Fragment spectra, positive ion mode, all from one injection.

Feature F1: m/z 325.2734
95.0849 ... 125 [C7H11+]
99.0805 ... 118 [C6H11O+]
109.1013 ... 128 [C8H13+]
169.1238 ... 159
217.1439 ... 117
277.2159 ... 261 [C18H29O2+ loss of C2H8O]
278.2222 ... 132 [C18H30O2+•]
279.2315 ... 999 [C18H31O2+ loss of C2H6O]
280.2376 ... 273
325.2755 ... 416 [C20H37O3+ (precursor)]
Result: Tentative composition C20H37O3+. A better scan would help confirm this. (p = 0.89). Observed at 10.1 min.

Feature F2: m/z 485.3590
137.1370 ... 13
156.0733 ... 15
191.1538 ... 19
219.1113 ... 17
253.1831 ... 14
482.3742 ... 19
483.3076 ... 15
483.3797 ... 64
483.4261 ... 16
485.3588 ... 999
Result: Composition C29H50NaO4+; not identified further. This ion alone may not settle the call. Observed at 10.1 min.

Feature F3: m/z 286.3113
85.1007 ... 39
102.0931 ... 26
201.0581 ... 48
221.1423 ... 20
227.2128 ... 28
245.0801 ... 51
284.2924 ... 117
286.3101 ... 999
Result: Tentative composition C18H40NO+. A better scan would help confirm this. Observed at 10.1 min.

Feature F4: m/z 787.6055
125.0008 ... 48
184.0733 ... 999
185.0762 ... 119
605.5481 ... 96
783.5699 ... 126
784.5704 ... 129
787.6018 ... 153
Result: Tentative composition C44H85NO8P+. Likely class: Glycerophospholipids. The selected precursor is its M+1 isotope peak. (p = 0.88). Observed at 10.1 min.

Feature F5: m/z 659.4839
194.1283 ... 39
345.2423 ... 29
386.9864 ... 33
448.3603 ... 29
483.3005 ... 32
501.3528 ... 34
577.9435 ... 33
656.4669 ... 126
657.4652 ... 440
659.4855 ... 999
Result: Tentative composition C40H67O7+. A better scan would help confirm this. Observed at 10.1 min.

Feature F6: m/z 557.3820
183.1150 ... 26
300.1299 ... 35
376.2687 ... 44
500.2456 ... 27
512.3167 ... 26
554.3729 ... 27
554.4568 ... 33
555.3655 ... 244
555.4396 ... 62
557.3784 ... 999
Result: Unassigned. Observed at 10.2 min.

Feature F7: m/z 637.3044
147.1168 ... 53 [C11H15+]
260.9924 ... 34 [C5H11O8P2+]
337.0222 ... 345 [C11H15O8P2+]
393.0838 ... 197 [C15H23O8P2+]
525.1814 ... 159
526.1878 ... 39
581.2407 ... 597 [C29H43O8P2+ loss of C4H8]
582.2427 ... 219
583.2417 ... 35
637.3054 ... 999 [C33H51O8P2+ (precursor)]
Result: Tentative composition C33H51O8P2+. (p = 0.58). Observed at 10.2 min.
Ranked candidates for C33H50O8P2 [M+H]+: CC(C)(C)c1ccc(OP2(=O)OCC3(CO2)COP(=O)(Oc2ccc(C(C)(C)C)cc2C(C)(C)C)OC3)c(C(C)(C)C)c1: 0.47; something else: 0.53

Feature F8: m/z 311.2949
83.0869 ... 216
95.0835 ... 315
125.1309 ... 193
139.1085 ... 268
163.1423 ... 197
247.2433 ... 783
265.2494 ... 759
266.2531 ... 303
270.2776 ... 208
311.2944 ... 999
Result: Composition C20H39O2+; not identified further. Much of the strong signal is not assigned to this ion. Observed at 10.3 min.

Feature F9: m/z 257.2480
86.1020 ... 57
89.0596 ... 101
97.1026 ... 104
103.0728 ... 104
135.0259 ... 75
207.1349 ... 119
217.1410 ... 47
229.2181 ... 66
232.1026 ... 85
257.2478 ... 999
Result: Composition C16H33O2+; not identified further. A better scan would help confirm this. Observed at 10.3 min.

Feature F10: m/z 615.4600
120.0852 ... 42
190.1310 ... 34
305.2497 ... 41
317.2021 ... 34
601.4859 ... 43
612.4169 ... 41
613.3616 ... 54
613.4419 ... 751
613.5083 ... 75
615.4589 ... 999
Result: Tentative composition C36H64NaO6+. Observed at 10.3 min.

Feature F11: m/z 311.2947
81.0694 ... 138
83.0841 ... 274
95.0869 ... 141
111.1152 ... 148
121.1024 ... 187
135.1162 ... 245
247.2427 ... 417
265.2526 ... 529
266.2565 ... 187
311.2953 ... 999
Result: Likely formula C20H38O2 ([M+H]+, ion C20H39O2+). Observed at 10.3 min.

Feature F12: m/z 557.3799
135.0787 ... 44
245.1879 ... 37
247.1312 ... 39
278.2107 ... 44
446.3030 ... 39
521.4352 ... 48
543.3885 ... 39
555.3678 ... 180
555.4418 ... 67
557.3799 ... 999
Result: No annotation. Observed at 10.3 min.

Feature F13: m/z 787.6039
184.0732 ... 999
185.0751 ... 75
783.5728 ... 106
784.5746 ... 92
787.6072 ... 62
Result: Composition C44H85NO8P+; not identified further. Likely class: Glycerophospholipids. The selected precursor is its M+1 isotope peak. (p = 0.98). Observed at 10.3 min.

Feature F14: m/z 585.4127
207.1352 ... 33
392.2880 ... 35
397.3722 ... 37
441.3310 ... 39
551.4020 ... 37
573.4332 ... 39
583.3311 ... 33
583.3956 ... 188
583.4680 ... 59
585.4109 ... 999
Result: Tentative composition C34H58NaO6+. Observed at 10.3 min.

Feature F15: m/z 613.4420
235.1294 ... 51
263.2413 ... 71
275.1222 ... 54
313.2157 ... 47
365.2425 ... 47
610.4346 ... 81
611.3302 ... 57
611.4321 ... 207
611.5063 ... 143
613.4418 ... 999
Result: Unknown. Observed at 10.3 min.

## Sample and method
Organism or sample type: Mus musculus
Instrument: maXis
Material: feces
Strain: C57Bl/6
Antibiotics: none
Method: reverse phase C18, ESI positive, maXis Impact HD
Treatment: high-fat diet
Extract: ethanol-water (9:1)
Time: 11 months
Health: HCC
Title: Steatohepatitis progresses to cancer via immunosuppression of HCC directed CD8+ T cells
Keywords: Steatohepatitis, cancer, immunosuppression, NASH, NAFLD, HCC
MassIVE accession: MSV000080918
